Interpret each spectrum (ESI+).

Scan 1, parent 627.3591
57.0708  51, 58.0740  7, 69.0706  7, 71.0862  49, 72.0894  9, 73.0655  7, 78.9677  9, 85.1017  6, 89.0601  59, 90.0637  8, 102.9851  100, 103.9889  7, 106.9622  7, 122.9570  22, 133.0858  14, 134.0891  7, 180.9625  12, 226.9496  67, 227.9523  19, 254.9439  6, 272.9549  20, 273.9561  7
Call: Fragments with one fitting formula: 133.0858 C6H13O3+, 89.0601 C4H9O2+, 85.1017 C6H13+, 71.0862 C5H11+. Possible markers: 89.0601 (polyethylene glycol unit). Eluted at 2719 s.

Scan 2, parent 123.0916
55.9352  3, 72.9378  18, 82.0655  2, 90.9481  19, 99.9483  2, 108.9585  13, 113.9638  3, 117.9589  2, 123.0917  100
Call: Best ion formula, uncertain: C7H11N2+. The call may need more than this one scan. Eluted at 2714 s.

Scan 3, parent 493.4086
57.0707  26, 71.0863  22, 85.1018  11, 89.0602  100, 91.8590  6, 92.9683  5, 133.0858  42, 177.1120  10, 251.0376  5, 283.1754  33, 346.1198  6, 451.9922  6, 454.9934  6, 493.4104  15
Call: [M+H]+ of C27H56O7; a weak lead is CCCCCCCCCCCCCCCOCCOCCOCCOCCOCCOCCO or something close to it. Likely class: Organooxygen compounds. Eluted at 2713 s.
Ranked candidates for C27H56O7 [M+H]+: CCCCCCCCCCCCCCCOCCOCCOCCOCCOCCOCCO 0.53; not listed 0.47

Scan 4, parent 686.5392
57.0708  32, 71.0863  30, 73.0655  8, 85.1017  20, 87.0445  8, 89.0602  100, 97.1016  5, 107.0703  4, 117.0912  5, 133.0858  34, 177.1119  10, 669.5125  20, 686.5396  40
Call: [M+NH4]+ of C35H72O11; a weak lead is CCCCCCCCCCCCCCCOCCOCCOCCOCCOCCOCCOCCOCCOCCOCCO or something close to it. Likely class: Organooxygen compounds. Eluted at 2711 s.
Ranked candidates for C35H72O11 [M+NH4]+: CCCCCCCCCCCCCCCOCCOCCOCCOCCOCCOCCOCCOCCOCCOCCO 0.40; not listed 0.60

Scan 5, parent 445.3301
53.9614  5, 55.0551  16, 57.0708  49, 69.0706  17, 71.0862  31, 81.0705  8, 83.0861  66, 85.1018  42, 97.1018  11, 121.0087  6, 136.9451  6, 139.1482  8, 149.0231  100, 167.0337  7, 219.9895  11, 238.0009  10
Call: Ion C28H45O4+, likely [M+H]+ of C28H44O4; structure open. Eluted at 2719 s.

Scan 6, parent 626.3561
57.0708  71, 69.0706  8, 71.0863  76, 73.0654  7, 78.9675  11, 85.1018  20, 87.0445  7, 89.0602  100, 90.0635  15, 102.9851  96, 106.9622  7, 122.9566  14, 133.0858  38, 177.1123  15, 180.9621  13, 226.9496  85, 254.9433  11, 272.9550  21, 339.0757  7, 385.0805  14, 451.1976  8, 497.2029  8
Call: Best ion formula, uncertain: C30H60NO6S3+. Eluted at 2718 s.
Ranked candidates for C30H56O6S3 [M+NH4]+: CCCCC(CC)COC(=O)CSSC(SCC(=O)OCC(CC)CCCC)C(=O)OCC(CC)CCCC (in silico) 0.13; not listed 0.87

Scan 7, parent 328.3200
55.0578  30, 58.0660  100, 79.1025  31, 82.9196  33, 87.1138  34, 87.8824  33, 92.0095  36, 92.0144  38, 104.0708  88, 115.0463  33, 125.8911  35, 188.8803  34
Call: Composition C20H42NO2+; not identified further. Much of the strong signal is not assigned to this ion. Eluted at 2715 s.

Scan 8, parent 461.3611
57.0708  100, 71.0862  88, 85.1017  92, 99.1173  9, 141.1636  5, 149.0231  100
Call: [M+H]+ of C29H48O4; a weak lead is CC(C)CCCCCCCCOC(=O)c1ccccc1C(=O)OCCCCCCCC(C)C or something close to it. Likely class: Benzene and substituted derivatives. Eluted at 2714 s.
Ranked candidates for C29H48O4 [M+H]+: CC(C)CCCCCCCCOC(=O)c1ccccc1C(=O)OCCCCCCCC(C)C 0.16; 1-O-decyl 2-O-undecyl benzene-1,2-dicarboxylate, CCCCCCCCCCCOC(=O)c1ccccc1C(=O)OCCCCCCCCCC 0.08; CC(C)CCCCCCCCCCOC(=O)c1ccccc1C(=O)OCCCCCC(C)C 0.05; 1-O-decyl 2-O-(9-methyldecyl) benzene-1,2-dicarboxylate, CCCCCCCCCCOC(=O)c1ccccc1C(=O)OCCCCCCCCC(C)C 0.04; 2-O-(8-methylnonyl) 1-O-undecyl benzene-1,2-dicarboxylate, CCCCCCCCCCCOC(=O)c1ccccc1C(=O)OCCCCCCCC(C)C 0.03; not listed 0.64

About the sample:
Acquired on: Q Exactive
Study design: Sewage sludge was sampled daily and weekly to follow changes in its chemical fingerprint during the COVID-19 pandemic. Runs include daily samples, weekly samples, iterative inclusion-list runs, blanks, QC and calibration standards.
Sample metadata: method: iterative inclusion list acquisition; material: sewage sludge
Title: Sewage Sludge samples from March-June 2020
